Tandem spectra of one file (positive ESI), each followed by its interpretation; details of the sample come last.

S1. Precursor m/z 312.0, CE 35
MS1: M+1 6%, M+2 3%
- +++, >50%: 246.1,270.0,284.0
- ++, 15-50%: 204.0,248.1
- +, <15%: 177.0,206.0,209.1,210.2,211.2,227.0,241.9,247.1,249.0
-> Likely inorganic or metal-containing ion. This scan alone may not settle the call. tR 1 s.

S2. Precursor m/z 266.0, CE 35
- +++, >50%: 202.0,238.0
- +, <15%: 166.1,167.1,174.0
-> Likely inorganic or metal-containing ion. This scan alone may not settle the call. tR 2 s.

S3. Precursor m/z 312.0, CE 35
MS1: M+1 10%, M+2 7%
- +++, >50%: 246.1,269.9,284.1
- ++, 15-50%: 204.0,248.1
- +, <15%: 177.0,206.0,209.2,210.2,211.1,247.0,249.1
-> Likely inorganic or metal-containing ion. This scan alone may not settle the call. tR 3 s.

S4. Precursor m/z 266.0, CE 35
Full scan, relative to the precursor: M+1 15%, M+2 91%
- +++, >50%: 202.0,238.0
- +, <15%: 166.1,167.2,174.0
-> Likely inorganic or metal-containing ion. This scan alone may not settle the call. tR 3 s.

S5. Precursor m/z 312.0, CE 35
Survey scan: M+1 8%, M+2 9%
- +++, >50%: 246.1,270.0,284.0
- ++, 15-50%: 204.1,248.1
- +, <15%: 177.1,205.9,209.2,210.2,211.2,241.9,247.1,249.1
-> Likely inorganic or metal-containing ion. This scan alone may not settle the call. tR 5 s.

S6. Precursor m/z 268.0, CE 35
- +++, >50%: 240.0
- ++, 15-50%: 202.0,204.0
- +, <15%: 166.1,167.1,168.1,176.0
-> Likely inorganic or metal-containing ion. This scan alone may not settle the call. tR 5 s.

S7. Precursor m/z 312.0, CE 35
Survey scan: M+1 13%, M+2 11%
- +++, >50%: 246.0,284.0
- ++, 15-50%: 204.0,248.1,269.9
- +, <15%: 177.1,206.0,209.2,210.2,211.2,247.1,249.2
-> Likely inorganic or metal-containing ion. This scan alone may not settle the call. tR 6 s.

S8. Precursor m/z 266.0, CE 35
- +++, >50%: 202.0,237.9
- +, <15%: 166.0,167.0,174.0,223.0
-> Likely inorganic or metal-containing ion. This scan alone may not settle the call. tR 6 s.

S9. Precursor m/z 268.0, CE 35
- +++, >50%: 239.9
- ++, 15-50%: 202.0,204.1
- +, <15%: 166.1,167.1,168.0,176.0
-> Likely inorganic or metal-containing ion. This scan alone may not settle the call. tR 7 s.

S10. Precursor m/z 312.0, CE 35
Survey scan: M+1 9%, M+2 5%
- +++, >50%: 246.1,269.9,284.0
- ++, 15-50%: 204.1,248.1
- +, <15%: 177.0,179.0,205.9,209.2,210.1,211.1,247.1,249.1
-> Likely inorganic or metal-containing ion. This scan alone may not settle the call. tR 8 s.

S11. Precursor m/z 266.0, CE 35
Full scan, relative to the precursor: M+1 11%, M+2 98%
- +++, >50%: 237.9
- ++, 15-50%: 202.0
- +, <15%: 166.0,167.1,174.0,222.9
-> Likely inorganic or metal-containing ion. This scan alone may not settle the call. tR 8 s.

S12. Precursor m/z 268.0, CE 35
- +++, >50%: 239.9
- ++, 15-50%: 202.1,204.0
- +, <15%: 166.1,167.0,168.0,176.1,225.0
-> Likely inorganic or metal-containing ion. This scan alone may not settle the call. tR 8 s.

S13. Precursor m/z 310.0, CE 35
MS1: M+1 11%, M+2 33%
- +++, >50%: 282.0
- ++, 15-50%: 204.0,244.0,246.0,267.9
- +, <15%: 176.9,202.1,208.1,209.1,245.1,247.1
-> Likely inorganic or metal-containing ion. This scan alone may not settle the call. tR 9 s.

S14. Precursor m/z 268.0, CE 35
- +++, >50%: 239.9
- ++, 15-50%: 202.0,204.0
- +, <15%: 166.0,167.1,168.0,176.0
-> Likely inorganic or metal-containing ion. This scan alone may not settle the call. tR 10 s.

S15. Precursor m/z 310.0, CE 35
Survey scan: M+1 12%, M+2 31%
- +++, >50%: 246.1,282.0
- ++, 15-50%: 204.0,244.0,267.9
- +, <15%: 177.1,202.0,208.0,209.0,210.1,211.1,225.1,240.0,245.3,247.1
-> Likely inorganic or metal-containing ion. This scan alone may not settle the call. tR 10 s.

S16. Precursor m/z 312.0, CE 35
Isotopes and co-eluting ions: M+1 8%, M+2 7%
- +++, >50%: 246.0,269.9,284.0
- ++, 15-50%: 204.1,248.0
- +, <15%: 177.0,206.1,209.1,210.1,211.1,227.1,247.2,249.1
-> Likely inorganic or metal-containing ion. This scan alone may not settle the call. tR 11 s.

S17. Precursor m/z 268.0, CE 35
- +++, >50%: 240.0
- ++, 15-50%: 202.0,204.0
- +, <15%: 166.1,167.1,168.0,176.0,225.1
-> Likely inorganic or metal-containing ion. This scan alone may not settle the call. tR 11 s.

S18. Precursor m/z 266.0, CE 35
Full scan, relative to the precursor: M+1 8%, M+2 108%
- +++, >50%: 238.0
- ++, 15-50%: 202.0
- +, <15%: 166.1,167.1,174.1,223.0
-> Likely inorganic or metal-containing ion. This scan alone may not settle the call. tR 11 s.

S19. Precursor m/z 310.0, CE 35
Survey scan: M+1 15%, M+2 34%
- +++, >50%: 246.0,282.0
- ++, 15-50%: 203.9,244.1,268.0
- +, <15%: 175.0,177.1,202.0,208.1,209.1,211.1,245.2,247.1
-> Likely inorganic or metal-containing ion. This scan alone may not settle the call. tR 12 s.

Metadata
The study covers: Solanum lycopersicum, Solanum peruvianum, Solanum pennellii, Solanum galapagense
Mass spectrometer: LTQ-FT (Thermo Fisher Scientific)
Run details: cultivar: LA1777; organism: Solanum habrochaites; tissue: fruit
Dataset: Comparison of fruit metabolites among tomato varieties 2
